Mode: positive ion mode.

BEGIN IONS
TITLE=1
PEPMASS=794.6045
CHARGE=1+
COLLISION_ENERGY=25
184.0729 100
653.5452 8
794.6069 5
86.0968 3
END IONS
Probably PC O-38:5, C46H84NO7P, as [M+H]+. Observed at 10.7 min.

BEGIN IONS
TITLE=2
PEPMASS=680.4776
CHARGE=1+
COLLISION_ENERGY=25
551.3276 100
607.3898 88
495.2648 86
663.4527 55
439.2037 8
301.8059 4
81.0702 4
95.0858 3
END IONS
Assigned ions: 663.4527 C42H64O4P+, 607.3898 C38H56O4P+, 551.3276 C34H48O4P+, 495.2648 C30H40O4P+. Likely Tris(2,4-di-tert-butylphenyl)phosphate, CC(C)(C)c1ccc(OP(=O)(Oc2ccc(C(C)(C)C)cc2C(C)(C)C)Oc2ccc(C(C)(C)C)cc2C(C)(C)C)c(C(C)(C)C)c1 (C42H63O4P, [M+NH4]+). Class: Organic phosphoric acids and derivatives. Observed at 11.0 min.
Candidates for C42H63O4P [M+NH4]+, with the chance of each: Tris(2,4-di-tert-butylphenyl)phosphate, CC(C)(C)c1ccc(OP(=O)(Oc2ccc(C(C)(C)C)cc2C(C)(C)C)Oc2ccc(C(C)(C)C)cc2C(C)(C)C)c(C(C)(C)C)c1 (0.71) | tris(3,5-ditert-butylphenyl) phosphate, CC(C)(C)c1cc(OP(=O)(Oc2cc(C(C)(C)C)cc(C(C)(C)C)c2)Oc2cc(C(C)(C)C)cc(C(C)(C)C)c2)cc(C(C)(C)C)c1 (0.04) | something else (0.25)

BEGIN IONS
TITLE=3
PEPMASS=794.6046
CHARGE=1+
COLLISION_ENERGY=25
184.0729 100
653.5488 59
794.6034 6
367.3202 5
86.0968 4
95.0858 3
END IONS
Fragment formulas: 367.3202 C23H43O3+, 184.0729 C5H15NO4P+. Likely formula C46H84NO7P ([M+H]+, ion C46H85NO7P+). Class: Glycerophospholipids. The spectrum may be mixed. Observed at 11.0 min.

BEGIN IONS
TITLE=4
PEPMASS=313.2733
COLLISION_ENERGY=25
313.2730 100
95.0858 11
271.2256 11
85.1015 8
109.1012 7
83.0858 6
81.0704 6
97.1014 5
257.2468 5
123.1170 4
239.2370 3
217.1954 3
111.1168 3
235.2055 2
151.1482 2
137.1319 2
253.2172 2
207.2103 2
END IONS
Peaks explained: 109.1012 C8H13+, 97.1014 C7H13+, 95.0858 C7H11+, 85.1015 C6H13+, 83.0858 C6H11+, 81.0704 C6H9+. Probably MG 16:0, C19H38O4, as [M+H-H2O]+. Observed at 11.0 min.

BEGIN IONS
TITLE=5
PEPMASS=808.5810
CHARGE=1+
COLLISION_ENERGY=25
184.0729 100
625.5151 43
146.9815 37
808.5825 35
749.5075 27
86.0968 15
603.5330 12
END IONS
Ion formula probably C44H84NNaO8P+. Class: Glycerophospholipids. This scan alone may not settle the call. Observed at 10.9 min.

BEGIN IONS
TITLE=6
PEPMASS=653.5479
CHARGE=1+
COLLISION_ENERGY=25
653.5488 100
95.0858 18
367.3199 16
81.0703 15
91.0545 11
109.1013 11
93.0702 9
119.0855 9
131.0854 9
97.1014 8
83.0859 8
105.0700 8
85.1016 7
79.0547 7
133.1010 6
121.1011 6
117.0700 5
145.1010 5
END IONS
Main product ions: 367.3199 C23H43O3+, 95.0858 C7H11+. Ion formula probably C43H73O4+. Class: Glycerolipids. Observed at 11.1 min.

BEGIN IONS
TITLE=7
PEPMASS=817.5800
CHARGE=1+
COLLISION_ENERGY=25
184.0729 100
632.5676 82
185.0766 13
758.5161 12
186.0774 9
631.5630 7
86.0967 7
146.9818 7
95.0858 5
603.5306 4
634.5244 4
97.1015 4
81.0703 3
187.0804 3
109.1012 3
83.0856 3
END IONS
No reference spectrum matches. No formula scored well. By mass alone: 95.0858 C7H11+, 86.0967 C5H12N+. Observed at 10.9 min.

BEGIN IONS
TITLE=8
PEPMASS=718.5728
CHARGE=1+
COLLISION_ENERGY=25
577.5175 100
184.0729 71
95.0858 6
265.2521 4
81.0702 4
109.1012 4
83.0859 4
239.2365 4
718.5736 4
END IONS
The ion is C40H81NO7P+. This scan alone may not settle the call. The spectrum may be mixed. Observed at 10.8 min.

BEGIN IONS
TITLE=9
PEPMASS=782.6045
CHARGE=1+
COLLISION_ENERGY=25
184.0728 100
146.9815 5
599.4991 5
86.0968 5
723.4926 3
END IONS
Fragments: 184.0728 C5H15NO4P+, 86.0968 C5H12N+. Ion formula probably C45H85NO7P+. Observed at 10.9 min.

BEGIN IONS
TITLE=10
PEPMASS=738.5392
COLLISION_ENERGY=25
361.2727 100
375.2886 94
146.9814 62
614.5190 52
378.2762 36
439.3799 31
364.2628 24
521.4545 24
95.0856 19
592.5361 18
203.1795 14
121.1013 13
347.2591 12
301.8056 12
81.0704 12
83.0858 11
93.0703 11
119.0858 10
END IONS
Main product ions: 439.3799 C27H51O4+, 378.2762 C19H41NO4P+, 375.2886 C24H39O3+, 364.2628 C25H34NO+. The ion is C42H77NO7P+. Class: Glycerophospholipids. Observed at 11.1 min.

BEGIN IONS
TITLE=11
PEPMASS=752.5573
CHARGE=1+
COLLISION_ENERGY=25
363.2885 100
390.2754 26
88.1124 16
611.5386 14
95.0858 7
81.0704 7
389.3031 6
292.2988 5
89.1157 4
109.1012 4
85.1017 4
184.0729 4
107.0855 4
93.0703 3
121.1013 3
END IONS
Main product ions: 611.5386 C41H71O3+, 363.2885 C23H39O3+, 88.1124 C5H14N+. A weak lead: PE O-38:5, C43H78NO7P, [M+H]+. Observed at 11.0 min.

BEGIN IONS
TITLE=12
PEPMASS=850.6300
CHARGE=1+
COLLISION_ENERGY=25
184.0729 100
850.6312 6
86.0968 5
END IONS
Ion formula probably C49H89NO8P+. Class: Glycerophospholipids. Observed at 10.8 min.

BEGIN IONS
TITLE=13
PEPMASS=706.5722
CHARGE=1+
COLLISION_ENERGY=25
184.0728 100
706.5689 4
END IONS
Likely formula C39H80NO7P ([M+H]+, ion C39H81NO7P+). Class: Glycerophospholipids. Observed at 10.7 min.

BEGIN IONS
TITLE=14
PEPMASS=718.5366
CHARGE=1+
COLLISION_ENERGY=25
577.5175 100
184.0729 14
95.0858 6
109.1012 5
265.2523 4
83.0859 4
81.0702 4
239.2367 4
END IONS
Fragments: 265.2523 C18H33O+, 184.0729 C5H15NO4P+, 109.1012 C8H13+, 95.0858 C7H11+. The ion is C39H77NO8P+. Observed at 10.8 min.

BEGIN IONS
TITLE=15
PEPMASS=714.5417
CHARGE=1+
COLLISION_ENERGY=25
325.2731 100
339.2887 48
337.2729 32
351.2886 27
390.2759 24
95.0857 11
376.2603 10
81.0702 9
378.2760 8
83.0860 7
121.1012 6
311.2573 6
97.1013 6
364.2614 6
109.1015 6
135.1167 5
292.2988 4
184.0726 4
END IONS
Fragment formulas: 339.2887 C21H39O3+, 325.2731 C20H37O3+. Likely formula C40H76NO7P ([M+H]+, ion C40H77NO7P+). Class: Glycerophospholipids. Observed at 11.1 min.

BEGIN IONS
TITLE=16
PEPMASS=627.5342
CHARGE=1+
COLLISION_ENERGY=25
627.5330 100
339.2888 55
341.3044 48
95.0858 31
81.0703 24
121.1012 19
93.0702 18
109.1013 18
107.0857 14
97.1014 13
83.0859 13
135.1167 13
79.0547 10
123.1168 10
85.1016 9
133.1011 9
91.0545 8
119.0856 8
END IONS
Fragment formulas: 341.3044 C21H41O3+, 339.2888 C21H39O3+, 95.0858 C7H11+. Likely formula C41H72O5 ([M+H-H2O]+, ion C41H71O4+). Observed at 10.8 min.

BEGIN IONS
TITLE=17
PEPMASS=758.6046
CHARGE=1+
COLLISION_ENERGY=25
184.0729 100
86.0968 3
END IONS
Likely formula C43H84NO7P ([M+H]+, ion C43H85NO7P+). Class: Glycerophospholipids. Observed at 11.1 min.

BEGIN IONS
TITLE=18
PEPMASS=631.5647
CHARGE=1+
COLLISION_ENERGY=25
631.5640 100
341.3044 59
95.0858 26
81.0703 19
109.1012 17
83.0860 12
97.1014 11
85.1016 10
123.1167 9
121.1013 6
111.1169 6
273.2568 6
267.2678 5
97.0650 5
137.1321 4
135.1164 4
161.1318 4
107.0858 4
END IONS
Fragments: 341.3044 C21H41O3+, 95.0858 C7H11+, 81.0703 C6H9+. Likely formula C41H76O5 ([M+H-H2O]+, ion C41H75O4+). Class: Glycerolipids. Observed at 10.9 min.

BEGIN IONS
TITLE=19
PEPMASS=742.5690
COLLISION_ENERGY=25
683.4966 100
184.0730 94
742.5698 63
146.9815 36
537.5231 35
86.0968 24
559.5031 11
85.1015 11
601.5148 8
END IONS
The ion is C40H82NNaO7P+. Class: Glycerophospholipids. Another ion of the same compound would help confirm this. Observed at 11.1 min.

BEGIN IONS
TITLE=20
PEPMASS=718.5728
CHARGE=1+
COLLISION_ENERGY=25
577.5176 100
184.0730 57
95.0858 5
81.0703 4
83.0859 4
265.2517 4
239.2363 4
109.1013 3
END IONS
Likely formula C40H80NO7P ([M+H]+, ion C40H81NO7P+). Class: Glycerophospholipids. This scan alone may not settle the call. The spectrum may be mixed. Observed at 10.9 min.

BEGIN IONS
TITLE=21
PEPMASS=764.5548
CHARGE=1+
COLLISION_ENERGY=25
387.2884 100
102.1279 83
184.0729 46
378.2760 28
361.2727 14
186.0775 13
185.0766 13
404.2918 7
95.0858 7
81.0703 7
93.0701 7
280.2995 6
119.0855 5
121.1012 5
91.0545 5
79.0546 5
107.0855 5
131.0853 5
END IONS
The ion is C44H79NO7P+. Class: Glycerophospholipids. This scan alone may not settle the call. Observed at 11.0 min.

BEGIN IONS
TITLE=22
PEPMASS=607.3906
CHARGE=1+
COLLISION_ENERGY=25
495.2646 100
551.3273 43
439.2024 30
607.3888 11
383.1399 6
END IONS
Fragments: 551.3273 C34H48O4P+, 495.2646 C30H40O4P+. Likely formula C38H55O4P ([M+H]+, ion C38H56O4P+). Class: Organic phosphoric acids and derivatives. Observed at 11.0 min.
Candidates for C38H55O4P [M+H]+, with the chance of each: CC(C)(C)c1ccc(OP(=O)(Oc2ccc(C(C)(C)C)cc2C(C)(C)C)Oc2ccc(C(C)(C)C)cc2C(C)(C)C)cc1 (in silico) (0.16) | (2-tert-butylphenyl) bis(2,4-ditert-butylphenyl) phosphate, CC(C)(C)c1ccc(OP(=O)(Oc2ccccc2C(C)(C)C)Oc2ccc(C(C)(C)C)cc2C(C)(C)C)c(C(C)(C)C)c1 (0.04) | something else (0.80)

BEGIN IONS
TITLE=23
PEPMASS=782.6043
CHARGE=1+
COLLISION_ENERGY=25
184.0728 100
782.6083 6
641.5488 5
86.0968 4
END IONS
Fragment formulas: 641.5488 C42H73O4+, 184.0728 C5H15NO4P+. Ion formula probably C45H85NO7P+. Observed at 11.0 min.

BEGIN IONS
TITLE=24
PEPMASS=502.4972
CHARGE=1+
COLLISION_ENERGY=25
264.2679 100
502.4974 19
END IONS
Ion formula probably C34H64NO+. Observed at 10.8 min.

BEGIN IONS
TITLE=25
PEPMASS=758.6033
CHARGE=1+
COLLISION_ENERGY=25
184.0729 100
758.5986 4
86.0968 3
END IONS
Ion formula probably C43H85NO7P+. Class: Glycerophospholipids. Observed at 10.9 min.

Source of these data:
Sample origin: Homo sapiens
MS platform: ABI Sciex 6600 TripleTOF
Strain: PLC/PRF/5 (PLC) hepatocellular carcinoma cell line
Genotype: wild type
Material: Cultured cells
This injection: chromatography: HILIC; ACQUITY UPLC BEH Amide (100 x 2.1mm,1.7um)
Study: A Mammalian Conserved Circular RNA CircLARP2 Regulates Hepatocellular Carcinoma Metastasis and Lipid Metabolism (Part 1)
